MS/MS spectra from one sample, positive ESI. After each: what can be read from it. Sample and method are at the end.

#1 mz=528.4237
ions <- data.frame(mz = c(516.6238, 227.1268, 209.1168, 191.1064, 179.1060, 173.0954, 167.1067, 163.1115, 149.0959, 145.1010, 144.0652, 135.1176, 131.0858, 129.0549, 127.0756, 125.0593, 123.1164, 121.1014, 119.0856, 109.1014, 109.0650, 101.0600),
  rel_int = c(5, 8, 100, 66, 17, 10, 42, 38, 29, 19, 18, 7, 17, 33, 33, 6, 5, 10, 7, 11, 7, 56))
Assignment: Low-mass fragments fit 163.1115 C11H15O+, 149.0959 C10H13O+, 145.1010 C11H13+, 144.0652 C6H10NO3+, 131.0858 C10H11+, 129.0549 C6H9O3+, 127.0756 C7H11O2+, 123.1164 C9H15+, 119.0856 C9H11+, 109.1014 C8H13+, 109.0650 C7H9O+, 101.0600 C5H9O2+. No formula scored well. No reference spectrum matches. RT = 461 s

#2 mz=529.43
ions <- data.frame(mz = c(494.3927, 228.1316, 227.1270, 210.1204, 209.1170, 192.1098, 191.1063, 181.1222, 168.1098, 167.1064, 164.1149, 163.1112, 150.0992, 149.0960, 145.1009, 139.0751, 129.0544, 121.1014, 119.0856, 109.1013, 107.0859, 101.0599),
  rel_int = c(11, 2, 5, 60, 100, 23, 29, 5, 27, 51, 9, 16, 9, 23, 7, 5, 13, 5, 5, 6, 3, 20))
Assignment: Low-mass fragments fit 149.0960 C10H13O+, 145.1009 C11H13+, 129.0544 C6H9O3+, 119.0856 C9H11+, 109.1013 C8H13+, 101.0599 C5H9O2+. No formula scored well. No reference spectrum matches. RT = 469 s

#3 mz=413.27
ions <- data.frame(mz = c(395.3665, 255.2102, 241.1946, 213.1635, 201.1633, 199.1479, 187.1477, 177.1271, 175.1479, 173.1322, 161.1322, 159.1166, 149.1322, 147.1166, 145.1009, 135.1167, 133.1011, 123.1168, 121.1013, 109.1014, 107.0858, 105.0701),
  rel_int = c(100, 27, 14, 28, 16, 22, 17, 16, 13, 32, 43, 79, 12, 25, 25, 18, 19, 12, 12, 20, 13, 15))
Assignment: Low-mass fragments fit 173.1322 C13H17+, 161.1322 C12H17+, 159.1166 C12H15+, 149.1322 C11H17+, 147.1166 C11H15+, 145.1009 C11H13+, 135.1167 C10H15+, 133.1011 C10H13+, 123.1168 C9H15+, 109.1014 C8H13+, 107.0858 C8H11+, 105.0701 C8H9+. No formula scored well. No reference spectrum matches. RT = 458 s

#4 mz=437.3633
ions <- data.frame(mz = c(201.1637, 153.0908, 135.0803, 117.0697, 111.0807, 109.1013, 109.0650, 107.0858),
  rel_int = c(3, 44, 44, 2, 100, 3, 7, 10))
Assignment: Low-mass fragments fit 135.0803 C9H11O+, 111.0807 C7H11O+, 109.0650 C7H9O+, 107.0858 C8H11+. No formula scored well. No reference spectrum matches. RT = 461 s

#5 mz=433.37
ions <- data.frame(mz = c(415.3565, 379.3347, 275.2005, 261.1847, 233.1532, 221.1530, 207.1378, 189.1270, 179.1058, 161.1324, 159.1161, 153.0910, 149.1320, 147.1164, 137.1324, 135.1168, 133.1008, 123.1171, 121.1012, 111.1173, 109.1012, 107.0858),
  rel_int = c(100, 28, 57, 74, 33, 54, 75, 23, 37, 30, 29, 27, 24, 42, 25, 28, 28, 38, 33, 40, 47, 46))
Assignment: Low-mass fragments fit 161.1324 C12H17+, 159.1161 C12H15+, 149.1320 C11H17+, 147.1164 C11H15+, 137.1324 C10H17+, 135.1168 C10H15+, 133.1008 C10H13+, 123.1171 C9H15+, 111.1173 C8H15+, 109.1012 C8H13+, 107.0858 C8H11+. No formula scored well. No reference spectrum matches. RT = 461 s

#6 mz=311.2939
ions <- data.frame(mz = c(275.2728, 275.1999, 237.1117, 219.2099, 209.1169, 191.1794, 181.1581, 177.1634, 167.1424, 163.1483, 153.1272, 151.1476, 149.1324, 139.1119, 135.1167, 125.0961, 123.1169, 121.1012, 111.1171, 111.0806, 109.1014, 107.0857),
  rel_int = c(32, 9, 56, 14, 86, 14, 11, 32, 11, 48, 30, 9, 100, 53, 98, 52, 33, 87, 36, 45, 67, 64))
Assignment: Low-mass fragments fit 153.1272 C10H17O+, 151.1476 C11H19+, 139.1119 C9H15O+, 125.0961 C8H13O+, 123.1169 C9H15+, 111.1171 C8H15+, 111.0806 C7H11O+, 109.1014 C8H13+, 107.0857 C8H11+. No formula scored well. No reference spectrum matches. RT = 464 s

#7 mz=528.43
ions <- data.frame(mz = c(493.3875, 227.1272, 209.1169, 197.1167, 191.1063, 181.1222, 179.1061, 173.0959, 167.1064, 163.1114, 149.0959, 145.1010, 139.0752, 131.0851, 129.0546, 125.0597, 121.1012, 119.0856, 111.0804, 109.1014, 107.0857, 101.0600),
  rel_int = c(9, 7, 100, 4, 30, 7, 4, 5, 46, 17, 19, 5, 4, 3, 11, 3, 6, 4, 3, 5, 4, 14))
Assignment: Low-mass fragments fit 149.0959 C10H13O+, 129.0546 C6H9O3+, 109.1014 C8H13+, 101.0600 C5H9O2+. No formula scored well. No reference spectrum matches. RT = 468 s

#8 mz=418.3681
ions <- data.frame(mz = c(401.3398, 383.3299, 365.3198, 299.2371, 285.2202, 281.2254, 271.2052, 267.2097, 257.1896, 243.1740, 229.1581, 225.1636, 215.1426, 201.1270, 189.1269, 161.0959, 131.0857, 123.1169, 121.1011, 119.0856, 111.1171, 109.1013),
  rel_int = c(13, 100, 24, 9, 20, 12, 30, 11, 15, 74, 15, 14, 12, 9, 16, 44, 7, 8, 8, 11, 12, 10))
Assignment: Low-mass fragments fit 131.0857 C10H11+, 123.1169 C9H15+, 119.0856 C9H11+, 111.1171 C8H15+, 109.1013 C8H13+. No formula scored well. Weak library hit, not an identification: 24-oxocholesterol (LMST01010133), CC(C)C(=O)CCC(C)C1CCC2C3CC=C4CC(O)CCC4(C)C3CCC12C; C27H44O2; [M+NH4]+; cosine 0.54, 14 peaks. RT = 465 s

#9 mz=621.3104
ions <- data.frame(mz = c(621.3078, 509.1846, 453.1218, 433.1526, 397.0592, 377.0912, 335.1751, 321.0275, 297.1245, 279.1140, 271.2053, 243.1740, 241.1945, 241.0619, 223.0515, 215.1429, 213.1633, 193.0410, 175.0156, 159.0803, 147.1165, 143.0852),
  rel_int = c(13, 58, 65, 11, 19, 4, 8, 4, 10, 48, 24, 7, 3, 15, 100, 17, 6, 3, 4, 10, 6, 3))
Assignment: Low-mass fragments fit 147.1165 C11H15+. No formula scored well. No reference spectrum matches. RT = 462 s

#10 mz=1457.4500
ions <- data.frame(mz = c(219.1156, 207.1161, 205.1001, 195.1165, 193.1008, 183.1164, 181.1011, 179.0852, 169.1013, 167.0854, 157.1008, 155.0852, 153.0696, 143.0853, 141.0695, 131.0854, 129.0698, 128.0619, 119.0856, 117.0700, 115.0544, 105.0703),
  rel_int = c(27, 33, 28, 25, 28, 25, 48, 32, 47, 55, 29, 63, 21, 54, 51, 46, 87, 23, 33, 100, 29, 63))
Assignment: Low-mass fragments fit 169.1013 C13H13+, 157.1008 C12H13+, 155.0852 C12H11+, 143.0853 C11H11+, 141.0695 C11H9+, 131.0854 C10H11+, 129.0698 C10H9+, 119.0856 C9H11+, 117.0700 C9H9+, 115.0544 C9H7+, 105.0703 C8H9+. No formula scored well. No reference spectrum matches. RT = 462 s

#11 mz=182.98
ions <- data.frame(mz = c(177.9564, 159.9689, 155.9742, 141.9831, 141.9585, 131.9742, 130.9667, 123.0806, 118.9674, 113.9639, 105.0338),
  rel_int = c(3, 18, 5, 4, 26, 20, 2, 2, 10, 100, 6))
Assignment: Likely inorganic or metal-containing ion. RT = 464 s

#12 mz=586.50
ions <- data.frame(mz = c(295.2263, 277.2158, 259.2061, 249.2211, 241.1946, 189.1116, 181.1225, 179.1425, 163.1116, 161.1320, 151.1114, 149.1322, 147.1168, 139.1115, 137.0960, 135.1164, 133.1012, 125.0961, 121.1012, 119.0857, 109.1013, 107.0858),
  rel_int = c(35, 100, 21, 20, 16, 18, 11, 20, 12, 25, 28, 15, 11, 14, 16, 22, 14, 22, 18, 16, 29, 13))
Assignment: Low-mass fragments fit 163.1116 C11H15O+, 161.1320 C12H17+, 149.1322 C11H17+, 147.1168 C11H15+, 139.1115 C9H15O+, 137.0960 C9H13O+, 135.1164 C10H15+, 133.1012 C10H13+, 125.0961 C8H13O+, 119.0857 C9H11+, 109.1013 C8H13+, 107.0858 C8H11+. No formula scored well. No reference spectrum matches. RT = 461 s

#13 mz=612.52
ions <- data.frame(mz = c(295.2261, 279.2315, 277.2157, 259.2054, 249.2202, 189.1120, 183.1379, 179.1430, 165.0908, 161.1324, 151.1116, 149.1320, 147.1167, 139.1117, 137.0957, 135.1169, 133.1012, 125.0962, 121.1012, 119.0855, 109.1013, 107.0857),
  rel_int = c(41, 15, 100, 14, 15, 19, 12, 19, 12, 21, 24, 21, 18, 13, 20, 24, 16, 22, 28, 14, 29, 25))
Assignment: Low-mass fragments fit 161.1324 C12H17+, 151.1116 C10H15O+, 149.1320 C11H17+, 147.1167 C11H15+, 139.1117 C9H15O+, 135.1169 C10H15+, 133.1012 C10H13+, 125.0962 C8H13O+, 119.0855 C9H11+, 109.1013 C8H13+, 107.0857 C8H11+. No formula scored well. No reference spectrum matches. RT = 464 s

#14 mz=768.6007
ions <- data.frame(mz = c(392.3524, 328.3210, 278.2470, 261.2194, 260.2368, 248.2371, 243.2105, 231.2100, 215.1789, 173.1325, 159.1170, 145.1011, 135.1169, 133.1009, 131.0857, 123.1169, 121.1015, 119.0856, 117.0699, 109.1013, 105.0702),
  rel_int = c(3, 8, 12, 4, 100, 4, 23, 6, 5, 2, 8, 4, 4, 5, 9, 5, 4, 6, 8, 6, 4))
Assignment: Low-mass fragments fit 159.1170 C12H15+, 131.0857 C10H11+, 119.0856 C9H11+, 117.0699 C9H9+, 109.1013 C8H13+. No formula scored well. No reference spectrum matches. RT = 470 s

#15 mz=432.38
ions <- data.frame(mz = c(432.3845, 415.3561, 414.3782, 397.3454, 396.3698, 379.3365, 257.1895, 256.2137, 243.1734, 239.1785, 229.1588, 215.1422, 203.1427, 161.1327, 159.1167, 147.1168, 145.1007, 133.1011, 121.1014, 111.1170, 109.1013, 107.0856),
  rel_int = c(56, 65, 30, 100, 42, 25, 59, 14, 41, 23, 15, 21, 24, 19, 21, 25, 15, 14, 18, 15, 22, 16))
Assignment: Low-mass fragments fit 161.1327 C12H17+, 159.1167 C12H15+, 147.1168 C11H15+, 145.1007 C11H13+, 133.1011 C10H13+, 111.1170 C8H15+, 109.1013 C8H13+, 107.0856 C8H11+. No formula scored well. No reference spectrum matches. RT = 468 s

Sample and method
Listed for the study as a whole: Homo sapiens, Felis catus
Mass spectrometer: qExactive
Sample: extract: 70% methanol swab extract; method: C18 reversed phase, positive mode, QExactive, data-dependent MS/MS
Study: Fermentation Festival Samples GNPS
